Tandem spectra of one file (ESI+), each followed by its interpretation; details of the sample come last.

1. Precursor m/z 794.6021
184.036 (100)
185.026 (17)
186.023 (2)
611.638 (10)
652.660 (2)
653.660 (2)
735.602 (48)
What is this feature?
Best ion formula, uncertain: C46H85NO7P+. A better scan would help confirm this. Elutes at 3270 s.

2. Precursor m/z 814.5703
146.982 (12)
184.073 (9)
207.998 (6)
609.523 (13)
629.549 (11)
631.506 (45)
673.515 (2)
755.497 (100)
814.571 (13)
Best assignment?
Likely formula C46H82NO7P ([M+Na]+, ion C46H82NNaO7P+). Class: Glycerophospholipids. Elutes at 3274 s.
Assigned peaks: 814.571 = C46H82NNaO7P+ precursor; 755.497 = C43H73NaO7P+ (loss of C3H9N); 207.998 = C3H8NNaO6P+; 146.982 = C2H5NaO4P+

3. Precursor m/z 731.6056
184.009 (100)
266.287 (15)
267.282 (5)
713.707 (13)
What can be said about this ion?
Composition C41H84N2O6P+; not identified further. A better scan would help confirm this. Some main peaks are unassigned, so the spectrum may be mixed. Elutes at 3284 s.

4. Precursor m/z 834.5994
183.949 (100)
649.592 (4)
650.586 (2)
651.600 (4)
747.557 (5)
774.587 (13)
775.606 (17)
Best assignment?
Best ion formula, uncertain: C48H85NO8P+. Some main peaks are unassigned, so the spectrum may be mixed. Elutes at 3287 s.

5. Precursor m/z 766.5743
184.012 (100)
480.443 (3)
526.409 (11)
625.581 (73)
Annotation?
Best ion formula, uncertain: C44H81NO7P+. A better scan would help confirm this. Elutes at 3292 s.

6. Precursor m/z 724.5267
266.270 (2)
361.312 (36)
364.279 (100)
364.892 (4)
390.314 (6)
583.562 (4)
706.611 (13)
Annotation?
Best ion formula, uncertain: C41H75NO7P+. A better scan would help confirm this. Elutes at 3294 s.

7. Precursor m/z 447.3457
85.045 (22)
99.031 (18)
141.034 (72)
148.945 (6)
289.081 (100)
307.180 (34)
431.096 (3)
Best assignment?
Best ion formula, uncertain: C28H47O4+. A better scan would help confirm this. Some main peaks are unassigned, so the spectrum may be mixed. Elutes at 3295 s.

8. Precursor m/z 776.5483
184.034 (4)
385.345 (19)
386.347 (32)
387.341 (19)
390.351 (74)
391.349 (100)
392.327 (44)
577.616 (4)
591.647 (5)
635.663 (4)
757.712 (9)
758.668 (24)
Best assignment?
Best ion formula, uncertain: C45H77NO7P+. What was isolated is the M+2 isotope of that ion. Elutes at 3299 s.

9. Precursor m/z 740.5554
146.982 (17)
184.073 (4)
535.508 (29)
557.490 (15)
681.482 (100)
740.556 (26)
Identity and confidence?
A weak lead: PC O-32:1, C40H80NO7P, [M+Na]+. Elutes at 3301 s.
Assigned peaks: 740.556 = C40H80NNaO7P+ precursor; 681.482 = C37H71NaO7P+ (loss of C3H9N); 146.982 = C2H5NaO4P+

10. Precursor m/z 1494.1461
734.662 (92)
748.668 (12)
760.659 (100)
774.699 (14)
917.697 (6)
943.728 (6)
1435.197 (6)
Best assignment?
Best ion formula, uncertain: C80H164N2NaO16P2+. This ion alone may not settle the call. Some main peaks are unassigned, so the spectrum may be mixed. Elutes at 3308 s.

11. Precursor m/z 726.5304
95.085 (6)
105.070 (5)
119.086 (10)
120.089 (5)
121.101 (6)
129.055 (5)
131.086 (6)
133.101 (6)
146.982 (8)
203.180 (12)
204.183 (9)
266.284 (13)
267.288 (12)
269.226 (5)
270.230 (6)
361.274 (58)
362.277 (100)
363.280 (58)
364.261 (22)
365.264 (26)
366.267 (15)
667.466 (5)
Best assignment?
Best ion formula, uncertain: C41H75NO7P+. What was isolated is the M+2 isotope of that ion. Elutes at 3315 s.

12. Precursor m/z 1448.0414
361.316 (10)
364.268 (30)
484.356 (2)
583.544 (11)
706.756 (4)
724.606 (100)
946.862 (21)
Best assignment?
Best ion formula, uncertain: C82H149N2O14P2+. This ion alone may not settle the call. Some main peaks are unassigned, so the spectrum may be mixed. Elutes at 3322 s.

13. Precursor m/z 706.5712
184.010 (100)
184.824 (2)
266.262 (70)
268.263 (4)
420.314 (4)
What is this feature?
Best ion formula, uncertain: C39H81NO7P+. A better scan would help confirm this. Elutes at 3325 s.

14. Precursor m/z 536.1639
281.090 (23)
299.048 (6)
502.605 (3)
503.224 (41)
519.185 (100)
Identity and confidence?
Likely siloxane background ion. A better scan would help confirm this. Elutes at 3327 s.

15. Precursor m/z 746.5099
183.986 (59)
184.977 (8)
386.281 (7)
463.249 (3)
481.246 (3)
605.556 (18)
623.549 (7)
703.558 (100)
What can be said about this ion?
Best ion formula, uncertain: C41H74NNaO7P+. A better scan would help confirm this. Some main peaks are unassigned, so the spectrum may be mixed. Elutes at 3329 s.

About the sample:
Species: Homo sapiens
Acquired on: LTQ Orbitrap Velos
Method: lipidomics, positive mode
Time: 12 hours
Material: Calu-3 2B4 cells
Treatment: MERS-CoV expressing RFP infection
Project: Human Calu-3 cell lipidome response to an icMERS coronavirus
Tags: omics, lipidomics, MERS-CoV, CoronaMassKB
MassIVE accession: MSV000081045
